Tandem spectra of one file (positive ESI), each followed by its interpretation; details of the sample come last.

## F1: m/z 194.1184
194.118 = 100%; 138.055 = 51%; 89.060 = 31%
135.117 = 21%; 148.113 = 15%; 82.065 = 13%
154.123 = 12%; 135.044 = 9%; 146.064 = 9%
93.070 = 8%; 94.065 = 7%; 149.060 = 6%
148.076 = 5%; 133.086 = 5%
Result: Likely formula C11H15NO2 ([M+H]+, ion C11H16NO2+). tR 196 s.
Assigned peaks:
  194.118: C11H16NO2+ precursor
  149.060: C9H9O2+
  148.113: C10H14N+
  148.076: C9H10NO+
  138.055: C7H8NO2+
  135.117: C10H15+
  135.044: C8H7O2+
  94.065: C6H8N+
  93.070: C7H9+
  82.065: C5H8N+

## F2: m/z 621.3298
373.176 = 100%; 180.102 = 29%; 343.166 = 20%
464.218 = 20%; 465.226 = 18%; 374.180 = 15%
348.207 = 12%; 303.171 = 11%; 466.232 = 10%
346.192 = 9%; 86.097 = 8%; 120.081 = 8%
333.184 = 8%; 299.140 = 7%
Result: Ion formula probably C34H45N4O7+. tR 200 s.
Assigned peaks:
  465.226: C26H31N3O5+•
  464.218: C26H30N3O5+
  373.176: C20H25N2O5+
  348.207: C22H26N3O+
  346.192: C22H24N3O+
  343.166: C19H23N2O4+
  303.171: C17H23N2O3+
  299.140: C17H19N2O3+
  180.102: C10H14NO2+
  120.081: C8H10N+
  86.097: C5H12N+

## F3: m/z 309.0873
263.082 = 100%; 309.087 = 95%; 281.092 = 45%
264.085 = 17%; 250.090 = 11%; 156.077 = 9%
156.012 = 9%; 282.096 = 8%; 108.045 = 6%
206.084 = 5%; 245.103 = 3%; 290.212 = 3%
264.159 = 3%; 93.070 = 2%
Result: [M+H]+ of C17H12N2O4, probably Flazin, O=C(O)c1cc2c([nH]c3ccccc32)c(-c2ccc(CO)o2)n1. Class: Harmala alkaloids. tR 208 s.
Assigned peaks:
  309.087: C17H13N2O4+ precursor
  281.092: C16H13N2O3+
  263.082: C16H11N2O2+
  108.045: C6H6NO+
Possible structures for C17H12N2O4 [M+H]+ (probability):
  Flazin, O=C(O)c1cc2c([nH]c3ccccc32)c(-c2ccc(CO)o2)n1: 78%
  not listed: 22%

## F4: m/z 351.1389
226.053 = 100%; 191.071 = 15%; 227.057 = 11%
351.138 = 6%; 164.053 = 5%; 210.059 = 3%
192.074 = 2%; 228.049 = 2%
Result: Tentative formulas, best first: C17H23N2O4S+, score 0.13. tR 198 s.

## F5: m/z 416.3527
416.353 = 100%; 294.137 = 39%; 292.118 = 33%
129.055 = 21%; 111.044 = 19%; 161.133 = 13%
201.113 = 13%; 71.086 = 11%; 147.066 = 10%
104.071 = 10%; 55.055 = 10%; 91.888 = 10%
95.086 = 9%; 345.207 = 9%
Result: Ion formula probably C27H46NO2+. tR 213 s.
Assigned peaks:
  416.353: C27H46NO2+ precursor
  161.133: C12H17+
  111.044: C6H7O2+
  104.071: C4H10NO2+
  95.086: C7H11+
  71.086: C5H11+
  55.055: C4H7+
Possible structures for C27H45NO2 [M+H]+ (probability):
  Tomatidine, CC1CCC2(NC1)OC1CC3C4CCC5CC(O)CCC5(C)C4CCC3(C)C1C2C: 26%
  C=C(CN)CCC1OC2CC3C4CCC5CC(O)CCC5(C)C4CCC3(C)C2C1C: 4%
  not listed: 70%

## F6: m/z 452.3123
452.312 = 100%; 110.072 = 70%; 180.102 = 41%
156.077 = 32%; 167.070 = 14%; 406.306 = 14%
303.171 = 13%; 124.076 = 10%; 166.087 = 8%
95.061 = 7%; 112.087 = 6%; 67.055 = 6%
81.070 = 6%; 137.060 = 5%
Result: Ion formula probably C27H43NNaO3+. This ion alone may not settle the call. tR 211 s.

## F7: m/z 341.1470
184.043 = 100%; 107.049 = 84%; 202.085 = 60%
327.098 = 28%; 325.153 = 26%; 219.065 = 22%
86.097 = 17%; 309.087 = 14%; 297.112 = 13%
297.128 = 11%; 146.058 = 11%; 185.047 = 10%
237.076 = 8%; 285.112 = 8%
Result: Ion formula probably C17H22N2NaO4+. A better scan would help confirm this. tR 192 s.

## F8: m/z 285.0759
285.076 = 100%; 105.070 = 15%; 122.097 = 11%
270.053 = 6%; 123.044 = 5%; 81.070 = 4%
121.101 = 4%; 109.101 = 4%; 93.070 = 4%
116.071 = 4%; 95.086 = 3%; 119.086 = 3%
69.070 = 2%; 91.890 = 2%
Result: Ion formula probably C16H13O5+. tR 206 s.

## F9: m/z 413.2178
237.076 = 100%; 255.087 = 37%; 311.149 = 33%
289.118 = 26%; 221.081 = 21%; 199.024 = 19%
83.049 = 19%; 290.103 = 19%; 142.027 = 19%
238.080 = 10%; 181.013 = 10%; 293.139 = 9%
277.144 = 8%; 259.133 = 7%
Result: Ion formula probably C21H33O8+. tR 201 s.
Assigned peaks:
  311.149: C16H23O6+
  293.139: C16H21O5+
  277.144: C16H21O4+
  255.087: C12H15O6+
  237.076: C12H13O5+
  221.081: C12H13O4+
  199.024: C8H7O6+
  181.013: C8H5O5+
  142.027: C6H6O4+•
  83.049: C5H7O+

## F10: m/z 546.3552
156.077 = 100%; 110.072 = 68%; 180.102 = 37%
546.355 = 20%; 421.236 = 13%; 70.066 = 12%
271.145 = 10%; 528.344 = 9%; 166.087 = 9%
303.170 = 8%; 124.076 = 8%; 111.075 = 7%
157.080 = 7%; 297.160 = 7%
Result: Tentatively His-CA, CC(CCC(=O)NC(Cc1cnc[nH]1)C(=O)O)C1CCC2C3C(O)CC4CC(O)CCC4(C)C3CC(O)C12C or a related isomer (C30H47N3O6, [M+H]+). tR 209 s.
Assigned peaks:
  546.355: C30H48N3O6+ precursor
  528.344: C30H46N3O5+
  303.170: C17H23N2O3+
  297.160: C18H21N2O2+
  271.145: C16H19N2O2+
  180.102: C10H14NO2+
  166.087: C9H12NO2+
  156.077: C6H10N3O2+
  124.076: C7H10NO+
  110.072: C5H8N3+
  70.066: C4H8N+
Possible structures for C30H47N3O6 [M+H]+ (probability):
  His-CA, CC(CCC(=O)NC(Cc1cnc[nH]1)C(=O)O)C1CCC2C3C(O)CC4CC(O)CCC4(C)C3CC(O)C12C: 19%
  CC(CCC(=O)NC(Cc1c[nH]cn1)C(=O)O)C1C(O)CC2C3C(O)CC4CC(O)CCC4(C)C3CCC21C (in silico): 3%
  not listed: 78%

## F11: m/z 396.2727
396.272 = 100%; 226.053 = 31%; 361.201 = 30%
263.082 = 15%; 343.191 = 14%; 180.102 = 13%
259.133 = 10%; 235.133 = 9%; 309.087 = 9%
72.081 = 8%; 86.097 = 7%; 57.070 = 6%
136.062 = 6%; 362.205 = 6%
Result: Ion formula probably C20H39NNaO5+. This ion alone may not settle the call. tR 207 s.

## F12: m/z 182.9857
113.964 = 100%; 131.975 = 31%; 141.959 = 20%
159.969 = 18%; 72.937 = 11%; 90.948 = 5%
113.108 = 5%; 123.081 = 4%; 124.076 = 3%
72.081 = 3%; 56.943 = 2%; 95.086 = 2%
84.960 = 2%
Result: Reads as inorganic or metal-containing ion. tR 214 s.

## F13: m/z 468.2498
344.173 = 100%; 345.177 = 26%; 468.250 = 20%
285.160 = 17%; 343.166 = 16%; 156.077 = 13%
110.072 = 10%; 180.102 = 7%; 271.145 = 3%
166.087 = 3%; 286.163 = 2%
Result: Ion formula probably C26H34N3O5+. A better scan would help confirm this. tR 192 s.
Assigned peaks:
  468.250: C26H34N3O5+ precursor
  344.173: C19H24N2O4+•
  343.166: C19H23N2O4+
  285.160: C17H21N2O2+
  180.102: C10H14NO2+
  156.077: C6H10N3O2+
  110.072: C5H8N3+

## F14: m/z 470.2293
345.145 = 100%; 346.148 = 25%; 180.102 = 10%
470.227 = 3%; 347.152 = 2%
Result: Ion formula probably C25H32N3O6+. This ion alone may not settle the call. tR 211 s.
Assigned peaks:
  470.227: C25H32N3O6+ precursor
  345.145: C18H21N2O5+
  180.102: C10H14NO2+

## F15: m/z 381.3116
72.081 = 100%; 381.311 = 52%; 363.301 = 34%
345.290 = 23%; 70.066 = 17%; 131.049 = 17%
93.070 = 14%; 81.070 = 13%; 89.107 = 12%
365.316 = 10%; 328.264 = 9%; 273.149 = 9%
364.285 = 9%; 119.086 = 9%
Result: Composition C22H41N2O3+; not identified further. A better scan would help confirm this. tR 208 s.
Assigned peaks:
  381.311: C22H41N2O3+ precursor
  364.285: C22H38NO3+
  363.301: C22H39N2O2+
  345.290: C22H37N2O+
  328.264: C22H34NO+
  131.049: C9H7O+
  119.086: C9H11+
  93.070: C7H9+
  89.107: C4H13N2+
  81.070: C6H9+
  72.081: C4H10N+
  70.066: C4H8N+

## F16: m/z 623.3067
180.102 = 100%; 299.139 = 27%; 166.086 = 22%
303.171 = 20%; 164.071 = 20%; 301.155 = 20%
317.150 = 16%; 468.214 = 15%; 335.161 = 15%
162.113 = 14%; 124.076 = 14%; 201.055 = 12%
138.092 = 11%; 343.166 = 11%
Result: Ion formula probably C33H43N4O8+. This ion alone may not settle the call. tR 213 s.
Assigned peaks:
  468.214: C25H30N3O6+
  343.166: C19H23N2O4+
  335.161: C17H23N2O5+
  317.150: C17H21N2O4+
  303.171: C17H23N2O3+
  301.155: C17H21N2O3+
  299.139: C17H19N2O3+
  201.055: C12H9O3+
  180.102: C10H14NO2+
  166.086: C9H12NO2+
  164.071: C9H10NO2+
  162.113: C7H16NO3+
  138.092: C8H12NO+
  124.076: C7H10NO+

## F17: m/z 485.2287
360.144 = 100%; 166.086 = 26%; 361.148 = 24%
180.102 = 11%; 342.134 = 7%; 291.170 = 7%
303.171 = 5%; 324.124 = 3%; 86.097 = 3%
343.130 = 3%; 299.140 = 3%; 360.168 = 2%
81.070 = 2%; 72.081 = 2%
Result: Tentative formulas, best first: C26H33N2O7+, score 0.64. Under C26H33N2O7+: peaks explained: 360.144 C19H22NO6+, 342.134 C19H20NO5+, 303.171 C17H23N2O3+, 291.170 C16H23N2O3+, 180.102 C10H14NO2+, 166.086 C9H12NO2+. tR 206 s.

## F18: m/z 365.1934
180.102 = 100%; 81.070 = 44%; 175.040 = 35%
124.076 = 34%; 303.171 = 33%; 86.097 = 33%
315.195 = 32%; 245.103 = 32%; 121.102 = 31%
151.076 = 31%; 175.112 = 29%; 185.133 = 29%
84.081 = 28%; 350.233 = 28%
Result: Fragments with one fitting formula: 124.076 C7H10NO+, 121.102 C9H13+, 86.097 C5H12N+, 84.081 C5H10N+, 81.070 C6H9+. Often a marker: 86.097 (leucine or isoleucine immonium), 84.081 (lysine or pipecolate immonium); isomers are possible. Tentative formulas, best first: C16H33N2O3S2+, score 0.08. tR 208 s.

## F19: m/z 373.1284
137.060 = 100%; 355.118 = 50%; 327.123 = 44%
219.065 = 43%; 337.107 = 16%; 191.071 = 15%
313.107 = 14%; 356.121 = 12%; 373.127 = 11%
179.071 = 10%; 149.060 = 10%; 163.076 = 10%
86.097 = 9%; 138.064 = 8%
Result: Likely formula C20H20O7 ([M+H]+, ion C20H21O7+). tR 194 s.
Assigned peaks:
  373.127: C20H21O7+ precursor
  355.118: C20H19O6+
  337.107: C20H17O5+
  327.123: C19H19O5+
  313.107: C18H17O5+
  219.065: C12H11O4+
  191.071: C11H11O3+
  179.071: C10H11O3+
  163.076: C10H11O2+
  149.060: C9H9O2+
  137.060: C8H9O2+

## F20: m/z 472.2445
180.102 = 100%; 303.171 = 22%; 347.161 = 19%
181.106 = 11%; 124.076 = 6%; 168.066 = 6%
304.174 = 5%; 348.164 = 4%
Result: Fragments with one fitting formula: 168.066 C8H10NO3+, 124.076 C7H10NO+. Tentative formulas, best first: C25H34N3O6+, score 0.46. tR 202 s.

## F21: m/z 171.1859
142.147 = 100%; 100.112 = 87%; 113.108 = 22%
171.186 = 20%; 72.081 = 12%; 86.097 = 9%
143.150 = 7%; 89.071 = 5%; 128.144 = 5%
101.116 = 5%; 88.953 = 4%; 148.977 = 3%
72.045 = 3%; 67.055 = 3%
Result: Likely formula C10H22N2 ([M+H]+, ion C10H23N2+). tR 216 s.
Assigned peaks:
  171.186: C10H23N2+ precursor
  128.144: C8H18N+
  113.108: C6H13N2+
  100.112: C6H14N+
  86.097: C5H12N+
  72.081: C4H10N+
Possible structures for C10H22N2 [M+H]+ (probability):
  N,N,N',N'-tetraethylethene-1,2-diamine, CCN(C=CN(CC)CC)CC: 17%
  not listed: 83%

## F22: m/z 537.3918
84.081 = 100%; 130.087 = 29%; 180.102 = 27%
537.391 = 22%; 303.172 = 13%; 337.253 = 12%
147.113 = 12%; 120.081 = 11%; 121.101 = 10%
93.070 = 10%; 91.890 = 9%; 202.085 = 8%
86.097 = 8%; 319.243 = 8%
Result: Ion formula probably C30H53N2O6+. tR 214 s.
Assigned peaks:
  537.391: C30H53N2O6+ precursor
  180.102: C10H14NO2+
  147.113: C6H15N2O2+
  130.087: C6H12NO2+
  121.101: C9H13+
  120.081: C8H10N+
  93.070: C7H9+
  86.097: C5H12N+
  84.081: C5H10N+

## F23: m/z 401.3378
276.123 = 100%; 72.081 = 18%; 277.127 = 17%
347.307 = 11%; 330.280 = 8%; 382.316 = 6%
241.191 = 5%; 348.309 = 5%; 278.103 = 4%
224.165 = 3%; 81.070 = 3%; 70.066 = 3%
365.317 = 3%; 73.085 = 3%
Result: Likely formula C22H44N2O4 ([M+H]+, ion C22H45N2O4+). Much of the strong signal is not assigned to this ion. tR 207 s.

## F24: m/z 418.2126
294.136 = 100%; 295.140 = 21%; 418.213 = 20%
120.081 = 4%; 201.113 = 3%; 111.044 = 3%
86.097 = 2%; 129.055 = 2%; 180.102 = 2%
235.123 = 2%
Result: Tentative formulas, best first: C25H28N3O3+, score 0.74. If right, neutral C25H27N3O3, [M+H]+. tR 196 s.

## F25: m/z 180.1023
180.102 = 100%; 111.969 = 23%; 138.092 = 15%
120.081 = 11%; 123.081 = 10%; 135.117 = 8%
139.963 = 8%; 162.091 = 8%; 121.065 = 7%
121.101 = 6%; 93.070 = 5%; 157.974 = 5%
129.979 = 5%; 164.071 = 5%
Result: Composition C10H14NO2+; not identified further. tR 198 s.
Assigned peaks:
  180.102: C10H14NO2+ precursor
  164.071: C9H10NO2+
  162.091: C10H12NO+
  138.092: C8H12NO+
  123.081: C8H11O+
  121.101: C9H13+
  121.065: C8H9O+
  120.081: C8H10N+
  93.070: C7H9+

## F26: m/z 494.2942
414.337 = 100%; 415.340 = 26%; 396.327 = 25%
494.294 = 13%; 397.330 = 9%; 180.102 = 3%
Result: Likely formula C27H43NO5S ([M+H]+, ion C27H44NO5S+). tR 210 s.
Assigned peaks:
  494.294: C27H44NO5S+ precursor
  414.337: C27H44NO2+
  396.327: C27H42NO+

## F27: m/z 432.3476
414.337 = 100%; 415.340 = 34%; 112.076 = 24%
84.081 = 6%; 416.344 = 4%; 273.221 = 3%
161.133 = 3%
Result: Tentatively CC1CNC2C(C)C3C(CC4C5CCC6CC(O)CCC6(C)C5CCC43C)OC2(O)C1 or a related isomer (C27H45NO3, [M+H]+). tR 216 s.
Assigned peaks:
  414.337: C27H44NO2+
  112.076: C6H10NO+
  84.081: C5H10N+
Possible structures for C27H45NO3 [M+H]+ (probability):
  CC1CNC2C(C)C3C(CC4C5CCC6CC(O)CCC6(C)C5CCC43C)OC2(O)C1: 35%
  CC1CNC2(CC1O)OC1CC3C4CCC5CC(O)CCC5(C)C4CCC3(C)C1C2C: 6%
  Peimine, CC1CCC2N(C1)CC1C3CC4C(CC(O)C5CC(O)CCC54C)C3CCC1C2(C)O: 3%
  not listed: 56%

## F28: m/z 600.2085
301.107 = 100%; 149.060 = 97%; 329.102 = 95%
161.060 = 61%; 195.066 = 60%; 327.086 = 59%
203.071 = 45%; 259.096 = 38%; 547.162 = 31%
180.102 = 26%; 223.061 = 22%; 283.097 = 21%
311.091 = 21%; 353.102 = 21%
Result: Ion formula probably C30H34NO12+. tR 213 s.
Assigned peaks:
  547.162: C30H27O10+
  353.102: C20H17O6+
  329.102: C18H17O6+
  327.086: C18H15O6+
  311.091: C18H15O5+
  301.107: C17H17O5+
  283.097: C17H15O4+
  259.096: C15H15O4+
  223.061: C11H11O5+
  203.071: C12H11O3+
  195.066: C10H11O4+
  180.102: C10H14NO2+
  161.060: C10H9O2+
  149.060: C9H9O2+

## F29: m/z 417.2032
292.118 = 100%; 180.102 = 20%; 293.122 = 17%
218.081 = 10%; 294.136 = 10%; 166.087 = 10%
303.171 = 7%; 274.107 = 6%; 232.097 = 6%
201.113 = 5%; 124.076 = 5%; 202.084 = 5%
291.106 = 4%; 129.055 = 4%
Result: Reads as metal adduct ion. tR 206 s.

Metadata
Organism or sample type: Homo sapiens
Mass spectrometer: Q Exactive
Preparation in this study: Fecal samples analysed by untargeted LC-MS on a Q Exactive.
Material: feces
Clinical group: inflammatory bowel disease
Project: IBD Stool Samples Metabolomics
MassIVE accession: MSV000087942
